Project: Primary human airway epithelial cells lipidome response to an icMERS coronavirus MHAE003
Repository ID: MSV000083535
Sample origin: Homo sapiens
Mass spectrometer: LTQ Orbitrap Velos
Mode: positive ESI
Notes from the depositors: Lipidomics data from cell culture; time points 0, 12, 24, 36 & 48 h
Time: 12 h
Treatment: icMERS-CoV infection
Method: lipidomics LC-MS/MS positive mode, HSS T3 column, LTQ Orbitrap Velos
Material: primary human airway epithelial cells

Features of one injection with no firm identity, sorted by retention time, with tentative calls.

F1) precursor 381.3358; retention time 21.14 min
95.0857|206[C7H11+]  97.1013|135[C7H13+]  109.1013|539[C8H13+]  111.0805|110[C7H11O+]  111.1170|107[C8H15+]  121.1013|111[C9H13+]  123.1169|357[C9H15+]  137.0961|78[C9H13O+]  137.1325|167[C10H17+]  138.1277|120  139.1118|90[C9H15O+]  149.1325|137[C11H17+]  151.1482|287[C11H19+]  163.1482|139[C12H19+]  165.1638|83[C12H21+]  177.1638|74[C13H21+]  183.1491|94  191.1795|180[C14H23+]  205.1952|78[C15H25+]  221.1899|90[C15H25O+]  345.3151|214[C24H41O+ (loss of 2 H2O)]  363.3259|1000[C24H43O2+ (loss of H2O)]
Annotation: Ion C24H45O3+, likely [M+H]+ of C24H44O3; structure open. (p = 0.81)

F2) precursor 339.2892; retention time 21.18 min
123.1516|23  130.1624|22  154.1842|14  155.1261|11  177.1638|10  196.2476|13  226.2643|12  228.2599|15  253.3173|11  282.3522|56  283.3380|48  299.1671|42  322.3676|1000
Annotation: Ion formula C21H39O3+; adduct and structure open. This scan alone may not settle the call. Much of the strong signal is not assigned to this ion.

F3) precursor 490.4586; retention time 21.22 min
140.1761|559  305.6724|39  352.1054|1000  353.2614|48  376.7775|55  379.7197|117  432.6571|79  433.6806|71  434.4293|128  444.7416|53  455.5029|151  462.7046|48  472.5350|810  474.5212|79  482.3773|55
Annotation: Ion formula C28H56N7+; adduct and structure open. This scan alone may not settle the call.

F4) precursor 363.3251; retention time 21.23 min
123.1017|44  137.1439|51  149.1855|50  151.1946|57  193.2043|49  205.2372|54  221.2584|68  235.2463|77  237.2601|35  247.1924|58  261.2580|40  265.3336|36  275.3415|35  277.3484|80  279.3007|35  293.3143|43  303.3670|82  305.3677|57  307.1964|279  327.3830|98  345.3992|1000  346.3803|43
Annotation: Ion formula probably C24H43O2+. This scan alone may not settle the call. Much of the strong signal is not assigned to this ion.

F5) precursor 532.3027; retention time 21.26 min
91.0543|95[C7H7+]  93.0700|257[C7H9+]  95.0857|202[C7H11+]  103.0390|1000[C4H7O3+]  105.0701|61[C8H9+]  107.0856|180[C8H11+]  109.1013|107[C8H13+]  119.0857|75[C9H11+]  121.1012|196[C9H13+]  123.1169|70[C9H15+]  131.0854|89[C10H11+]  133.1013|93[C10H13+]  135.1169|125[C10H15+]  145.1011|76[C11H13+]  149.1323|64[C11H17+]  157.0495|339[C7H9O4+]  159.1167|79[C12H15+]  205.1951|71[C15H25+]  271.2422|106[C20H31+]  332.2948|115[C22H38NO+]  391.2845|142[C24H39O4+]  419.2762|126
Annotation: Ion C26H47NO8P+, likely [M+H]+ of C26H46NO8P; structure open. Likely class: Glycerophospholipids. (p = 0.82)

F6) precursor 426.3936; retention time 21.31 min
95.0860|218[C7H11+]  97.1011|133[C7H13+]  109.1012|276[C8H13+]  111.0802|106[C7H11O+]  123.1168|290[C9H15+]  135.0798|148[C9H11O+]  135.1171|111[C10H15+]  140.1436|114[C9H18N+]  149.0595|303  150.0640|116  151.1477|177[C11H19+]  163.1470|118  191.1071|165  192.1115|148  247.1687|205  345.3146|161[C24H41O+ (loss of C2H11NO2)]  363.3259|1000[C24H43O2+ (loss of C2H9NO)]  367.2857|273  368.3159|125[C22H42NO3+ (loss of C4H10)]  381.3402|144  384.2258|259  408.3940|105
Annotation: Ion formula probably C26H52NO3+. This scan alone may not settle the call. (p = 0.85)

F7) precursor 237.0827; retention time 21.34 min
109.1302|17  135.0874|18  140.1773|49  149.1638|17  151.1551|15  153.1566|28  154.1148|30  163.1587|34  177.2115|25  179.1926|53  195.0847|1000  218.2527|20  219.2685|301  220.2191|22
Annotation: Probably not a sample metabolite as such: calcium adduct ion, CaC8H21O3S+. This scan alone may not settle the call. (p = 0.91)

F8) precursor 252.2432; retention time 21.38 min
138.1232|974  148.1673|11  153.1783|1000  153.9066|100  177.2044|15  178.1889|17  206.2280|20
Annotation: Ion formula C15H30N3+; adduct and structure open. This scan alone may not settle the call. Much of the strong signal is not assigned to this ion.

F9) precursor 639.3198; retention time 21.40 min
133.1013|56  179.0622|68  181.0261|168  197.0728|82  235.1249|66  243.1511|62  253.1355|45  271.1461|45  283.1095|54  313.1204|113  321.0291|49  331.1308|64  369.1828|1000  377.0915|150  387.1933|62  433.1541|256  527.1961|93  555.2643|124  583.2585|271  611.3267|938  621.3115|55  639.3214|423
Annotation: Precursor loses CO to 611.3267, C4H8 to 583.2585. Tentative formulas, best first: C33H53O8P2+ (100% of fragment height). The first would be C33H52O8P2 as [M+H]+. If C33H53O8P2+: peaks explained: 621.3115 C33H51O7P2+, 611.3267 C32H53O7P2+, 583.2585 C29H45O8P2+, 555.2643 C28H45O7P2+, 527.1961 C25H37O8P2+, 433.1541 C19H31O7P2+, 377.0915 C15H23O7P2+, 369.1828 C19H30O5P+, 321.0291 C11H15O7P2+, 313.1204 C15H22O5P+, 283.1095 C14H20O4P+, 271.1461 C14H24O3P+, 181.0261 C5H10O5P+, 133.1013 C10H13+.

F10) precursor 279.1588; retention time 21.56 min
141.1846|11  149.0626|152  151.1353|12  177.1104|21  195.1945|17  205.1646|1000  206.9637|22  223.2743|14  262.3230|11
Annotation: Ion formula probably C16H23O4+. Much of the strong signal is not assigned to this ion.

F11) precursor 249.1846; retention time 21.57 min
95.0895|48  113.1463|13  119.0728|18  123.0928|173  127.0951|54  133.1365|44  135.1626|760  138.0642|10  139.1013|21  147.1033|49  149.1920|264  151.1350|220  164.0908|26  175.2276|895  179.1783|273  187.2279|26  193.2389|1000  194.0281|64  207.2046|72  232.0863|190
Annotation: Ion formula probably C16H25O2+. This scan alone may not settle the call. Much of the strong signal is not assigned to this ion.

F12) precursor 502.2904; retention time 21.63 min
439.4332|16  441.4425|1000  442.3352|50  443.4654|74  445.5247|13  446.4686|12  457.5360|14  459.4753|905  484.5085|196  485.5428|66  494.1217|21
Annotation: Ion formula probably C23H46NNaO7P+. This scan alone may not settle the call. Much of the strong signal is not assigned to this ion.

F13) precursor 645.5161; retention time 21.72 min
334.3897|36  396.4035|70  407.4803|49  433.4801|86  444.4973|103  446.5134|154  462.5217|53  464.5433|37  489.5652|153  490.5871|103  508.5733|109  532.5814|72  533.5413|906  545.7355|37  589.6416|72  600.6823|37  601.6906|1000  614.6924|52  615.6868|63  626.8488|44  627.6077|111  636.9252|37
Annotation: Reads as inorganic or metal-containing ion. (p = 0.65)

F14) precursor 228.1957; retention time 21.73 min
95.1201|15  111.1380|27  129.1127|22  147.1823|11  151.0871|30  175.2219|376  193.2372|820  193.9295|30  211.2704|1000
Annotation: Ion formula probably C13H26NO2+. Much of the strong signal is not assigned to this ion.

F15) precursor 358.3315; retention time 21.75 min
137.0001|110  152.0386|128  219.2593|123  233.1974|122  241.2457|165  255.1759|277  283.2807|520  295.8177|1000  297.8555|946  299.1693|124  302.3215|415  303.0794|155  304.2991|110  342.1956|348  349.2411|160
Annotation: Ion formula probably C21H44NO3+. This scan alone may not settle the call. Much of the strong signal is not assigned to this ion.
